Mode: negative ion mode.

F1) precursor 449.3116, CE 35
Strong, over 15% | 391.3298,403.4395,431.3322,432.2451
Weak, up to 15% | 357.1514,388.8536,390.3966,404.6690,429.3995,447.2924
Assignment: Ion formula probably C23H45O8-. A better scan would help confirm this. Some main peaks are unassigned, so the spectrum may be mixed. Observed at 99.5 min.

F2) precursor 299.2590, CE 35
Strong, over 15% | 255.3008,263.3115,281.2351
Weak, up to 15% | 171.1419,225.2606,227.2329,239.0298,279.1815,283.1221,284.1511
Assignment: Ion formula probably C18H35O3-. Some main peaks are unassigned, so the spectrum may be mixed. Observed at 99.6 min.

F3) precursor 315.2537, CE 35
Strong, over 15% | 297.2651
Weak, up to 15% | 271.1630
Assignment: Ion formula probably C18H35O4-. Some main peaks are unassigned, so the spectrum may be mixed. Observed at 99.6 min.

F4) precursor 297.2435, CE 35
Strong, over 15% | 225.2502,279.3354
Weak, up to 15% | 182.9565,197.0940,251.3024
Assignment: Ion formula probably C18H33O3-. Some main peaks are unassigned, so the spectrum may be mixed. Observed at 99.7 min.

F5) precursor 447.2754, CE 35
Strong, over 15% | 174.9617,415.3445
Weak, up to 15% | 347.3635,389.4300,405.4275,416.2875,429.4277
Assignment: Ion formula C26H39O6-; adduct and structure open. A better scan would help confirm this. Some main peaks are unassigned, so the spectrum may be mixed. Observed at 99.8 min.

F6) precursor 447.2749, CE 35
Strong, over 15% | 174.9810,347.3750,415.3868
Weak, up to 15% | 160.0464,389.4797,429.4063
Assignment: Ion formula C26H39O6-; adduct and structure open. A better scan would help confirm this. Some main peaks are unassigned, so the spectrum may be mixed. Observed at 99.9 min.

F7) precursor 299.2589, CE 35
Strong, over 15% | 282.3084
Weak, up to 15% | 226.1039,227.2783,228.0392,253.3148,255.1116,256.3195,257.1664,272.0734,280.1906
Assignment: Ion formula probably C18H35O3-. Some main peaks are unassigned, so the spectrum may be mixed. Observed at 99.9 min.

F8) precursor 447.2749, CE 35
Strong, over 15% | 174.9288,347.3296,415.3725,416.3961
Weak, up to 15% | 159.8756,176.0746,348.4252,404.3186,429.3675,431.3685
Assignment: Ion formula C26H39O6-; adduct and structure open. A better scan would help confirm this. Some main peaks are unassigned, so the spectrum may be mixed. Observed at 99.9 min.

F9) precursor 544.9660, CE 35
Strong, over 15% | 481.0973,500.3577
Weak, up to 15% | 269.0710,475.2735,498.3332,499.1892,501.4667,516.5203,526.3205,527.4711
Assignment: Likely inorganic or metal-containing ion. A better scan would help confirm this. Observed at 100.2 min.

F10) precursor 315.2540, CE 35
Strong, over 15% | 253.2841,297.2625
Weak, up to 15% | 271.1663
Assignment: Ion formula probably C18H35O4-. Some main peaks are unassigned, so the spectrum may be mixed. Observed at 100.2 min.

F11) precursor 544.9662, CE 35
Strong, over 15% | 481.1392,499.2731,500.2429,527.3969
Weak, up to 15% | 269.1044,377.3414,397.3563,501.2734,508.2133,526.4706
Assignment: Likely inorganic or metal-containing ion. A better scan would help confirm this. Observed at 100.2 min.

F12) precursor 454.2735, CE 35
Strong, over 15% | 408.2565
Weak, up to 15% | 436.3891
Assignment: Ranked ion formulas (unconfirmed): C23H40N3O4S- 0.43. Observed at 100.7 min.

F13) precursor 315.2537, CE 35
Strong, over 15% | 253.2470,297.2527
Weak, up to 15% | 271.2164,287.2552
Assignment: Ion formula probably C18H35O4-. Some main peaks are unassigned, so the spectrum may be mixed. Observed at 100.8 min.

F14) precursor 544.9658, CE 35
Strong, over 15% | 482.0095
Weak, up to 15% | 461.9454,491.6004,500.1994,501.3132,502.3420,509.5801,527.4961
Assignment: Likely inorganic or metal-containing ion. A better scan would help confirm this. Observed at 101.0 min.

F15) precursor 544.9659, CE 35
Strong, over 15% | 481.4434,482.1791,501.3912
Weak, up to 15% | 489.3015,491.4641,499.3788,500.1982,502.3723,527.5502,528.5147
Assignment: Likely inorganic or metal-containing ion. A better scan would help confirm this. Observed at 101.0 min.

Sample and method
Listed for the study as a whole: Petroselinum crispum, blank sample
Mass spectrometer: LTQ-FT (Thermo Fisher Scientific)
Run details: cultivar: Paramount; organism: Petroselinum crispum; treatment: cultivation shelf grown; tissue: root
Dataset: LC-MS analysis of parsley
Accession: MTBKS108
